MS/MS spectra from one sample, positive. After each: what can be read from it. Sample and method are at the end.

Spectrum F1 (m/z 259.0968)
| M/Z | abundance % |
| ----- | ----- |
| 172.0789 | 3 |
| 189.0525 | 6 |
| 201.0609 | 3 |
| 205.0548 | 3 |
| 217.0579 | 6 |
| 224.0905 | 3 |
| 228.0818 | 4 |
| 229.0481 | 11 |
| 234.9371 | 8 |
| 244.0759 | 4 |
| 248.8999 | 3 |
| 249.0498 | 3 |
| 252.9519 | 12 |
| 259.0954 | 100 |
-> Ion formula probably C15H15O4+. tR 9.4 min.

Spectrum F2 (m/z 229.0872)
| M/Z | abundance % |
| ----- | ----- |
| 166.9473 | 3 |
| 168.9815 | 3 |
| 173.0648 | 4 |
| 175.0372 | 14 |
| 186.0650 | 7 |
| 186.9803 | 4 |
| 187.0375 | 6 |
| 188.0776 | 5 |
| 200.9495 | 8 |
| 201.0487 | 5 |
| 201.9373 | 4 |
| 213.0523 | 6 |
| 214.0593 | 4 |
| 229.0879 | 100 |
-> Ion formula C14H13O3+; adduct and structure open. This scan alone may not settle the call. tR 9.4 min.

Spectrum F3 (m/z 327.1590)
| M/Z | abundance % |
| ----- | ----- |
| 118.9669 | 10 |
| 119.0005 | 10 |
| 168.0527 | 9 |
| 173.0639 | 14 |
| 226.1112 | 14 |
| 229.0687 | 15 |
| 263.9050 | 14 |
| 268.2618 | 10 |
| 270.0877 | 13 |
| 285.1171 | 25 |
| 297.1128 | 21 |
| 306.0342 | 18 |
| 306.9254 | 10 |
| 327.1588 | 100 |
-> Ion formula probably C20H23O4+. tR 9.7 min.

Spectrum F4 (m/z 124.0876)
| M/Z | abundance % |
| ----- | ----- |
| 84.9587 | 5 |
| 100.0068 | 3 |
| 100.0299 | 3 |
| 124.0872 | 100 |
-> Ion formula probably C6H10N3+. This scan alone may not settle the call. tR 9.7 min.

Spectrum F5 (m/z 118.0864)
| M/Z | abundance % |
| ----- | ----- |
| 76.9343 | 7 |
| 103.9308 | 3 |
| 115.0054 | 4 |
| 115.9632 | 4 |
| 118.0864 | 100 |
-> Ion formula C5H12NO2+; adduct and structure open. tR 9.8 min.

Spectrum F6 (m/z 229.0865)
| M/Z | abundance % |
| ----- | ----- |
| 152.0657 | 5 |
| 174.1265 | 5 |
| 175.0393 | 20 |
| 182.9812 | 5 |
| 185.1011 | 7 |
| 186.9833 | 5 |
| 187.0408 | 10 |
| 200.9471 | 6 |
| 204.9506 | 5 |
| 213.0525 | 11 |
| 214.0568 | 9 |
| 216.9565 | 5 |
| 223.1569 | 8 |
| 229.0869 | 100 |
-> Ion formula probably C14H13O3+. tR 10.0 min.

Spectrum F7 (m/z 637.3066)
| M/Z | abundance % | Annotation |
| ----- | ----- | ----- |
| 147.1196 | 9 |  |
| 227.0332 | 5 |  |
| 239.0383 | 6 |  |
| 252.2715 | 5 |  |
| 260.9904 | 7 |  |
| 337.0204 | 21 |  |
| 393.0974 | 11 | C9H18N6NaO10+ |
| 504.9286 | 5 |  |
| 525.1785 | 31 | C15H30N6NaO13+ |
| 526.1837 | 12 |  |
| 581.2420 | 83 | C19H38N6NaO13+ (loss of C4H8) |
| 582.2101 | 9 |  |
| 582.2513 | 31 |  |
| 637.3077 | 100 | C23H46N6NaO13+ precursor |
-> Ion formula probably C23H46N6NaO13+. This scan alone may not settle the call. Estimated probability 0.68. tR 10.0 min.
Chance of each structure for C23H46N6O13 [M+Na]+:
  0.16 Neomycin, NCC1OC(OC2C(CO)OC(OC3C(O)C(N)CC(N)C3OC3OC(CN)C(O)C(O)C3N)C2O)C(N)C(O)C1O
  0.84 something else

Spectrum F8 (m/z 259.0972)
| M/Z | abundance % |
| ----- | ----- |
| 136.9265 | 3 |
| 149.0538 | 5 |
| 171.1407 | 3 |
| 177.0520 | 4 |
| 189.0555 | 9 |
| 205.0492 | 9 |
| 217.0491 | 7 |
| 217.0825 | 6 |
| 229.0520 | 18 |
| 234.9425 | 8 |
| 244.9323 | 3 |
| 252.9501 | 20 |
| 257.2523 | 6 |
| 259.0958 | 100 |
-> Ion formula probably C15H15O4+. tR 10.1 min.

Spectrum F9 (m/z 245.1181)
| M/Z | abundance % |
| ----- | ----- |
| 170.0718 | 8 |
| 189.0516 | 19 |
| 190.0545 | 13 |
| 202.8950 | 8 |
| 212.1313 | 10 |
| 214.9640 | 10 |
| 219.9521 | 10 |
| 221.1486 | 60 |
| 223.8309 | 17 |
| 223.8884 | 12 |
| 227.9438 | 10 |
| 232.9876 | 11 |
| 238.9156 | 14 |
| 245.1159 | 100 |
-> Ion formula probably C15H17O3+. This scan alone may not settle the call. Much of the strong signal is not assigned to this ion. tR 10.1 min.

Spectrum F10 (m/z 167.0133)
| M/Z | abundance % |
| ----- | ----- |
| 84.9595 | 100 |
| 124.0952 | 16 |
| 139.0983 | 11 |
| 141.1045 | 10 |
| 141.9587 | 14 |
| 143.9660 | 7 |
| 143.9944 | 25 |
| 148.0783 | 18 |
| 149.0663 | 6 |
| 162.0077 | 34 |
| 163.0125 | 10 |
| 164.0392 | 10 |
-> Likely inorganic or metal-containing ion. This scan alone may not settle the call. Estimated probability 0.52. tR 10.2 min.

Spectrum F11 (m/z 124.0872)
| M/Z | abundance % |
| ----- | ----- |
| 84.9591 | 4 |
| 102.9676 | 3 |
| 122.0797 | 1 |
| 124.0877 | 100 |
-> Ion formula probably C6H10N3+. This scan alone may not settle the call. tR 10.2 min.

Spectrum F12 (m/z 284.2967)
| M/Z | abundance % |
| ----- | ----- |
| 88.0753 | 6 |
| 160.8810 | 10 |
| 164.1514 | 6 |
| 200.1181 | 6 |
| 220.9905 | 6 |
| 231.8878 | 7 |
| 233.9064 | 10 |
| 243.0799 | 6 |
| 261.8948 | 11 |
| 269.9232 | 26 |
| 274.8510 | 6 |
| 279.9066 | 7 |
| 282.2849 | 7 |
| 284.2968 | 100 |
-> Ion formula probably C18H38NO+. This scan alone may not settle the call. tR 10.3 min.

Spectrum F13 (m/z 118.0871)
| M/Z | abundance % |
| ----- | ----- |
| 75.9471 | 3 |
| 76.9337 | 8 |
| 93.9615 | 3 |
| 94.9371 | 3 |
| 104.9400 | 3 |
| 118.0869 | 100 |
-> Ion formula probably C5H12NO2+. This scan alone may not settle the call. tR 10.4 min.

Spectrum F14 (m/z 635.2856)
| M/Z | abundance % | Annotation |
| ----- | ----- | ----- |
| 433.2000 | 2 |  |
| 445.2043 | 3 |  |
| 447.2163 | 5 |  |
| 475.2113 | 6 |  |
| 491.2107 | 3 |  |
| 519.2083 | 2 |  |
| 547.2352 | 4 | C33H31N4O4+ (loss of C4H8O2) |
| 547.2753 | 4 | C34H35N4O3+ (loss of C3H4O3) |
| 548.2687 | 3 |  |
| 575.2687 | 13 | C35H35N4O4+ (loss of C2H4O2) |
| 576.2676 | 6 |  |
| 577.2654 | 3 |  |
| 607.2913 | 4 | C36H39N4O5+ (loss of CO) |
| 635.2868 | 100 | C37H39N4O6+ precursor |
-> Likely formula C37H38N4O6 ([M+H]+, ion C37H39N4O6+). Class: Tetrapyrroles and derivatives. This scan alone may not settle the call. Estimated probability 0.87. tR 10.4 min.

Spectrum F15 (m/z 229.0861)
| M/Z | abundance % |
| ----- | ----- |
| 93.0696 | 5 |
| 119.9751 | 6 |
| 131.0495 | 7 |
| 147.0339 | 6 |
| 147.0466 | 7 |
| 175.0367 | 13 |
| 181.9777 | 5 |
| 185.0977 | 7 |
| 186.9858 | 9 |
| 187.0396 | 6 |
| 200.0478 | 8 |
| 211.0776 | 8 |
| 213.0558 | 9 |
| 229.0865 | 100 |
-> Ion formula probably C14H13O3+. tR 10.5 min.

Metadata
Organism or sample type: Citrus sinensis
MS platform: maXis 4G
Preparation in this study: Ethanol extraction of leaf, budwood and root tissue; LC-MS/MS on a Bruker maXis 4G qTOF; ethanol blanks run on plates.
Run details: genotype: rootstock Cleopatra Mandarin; strain: Temple scion; extract: ethanol; material: Roots; setting: orchard grove; disease rating: 3
Study: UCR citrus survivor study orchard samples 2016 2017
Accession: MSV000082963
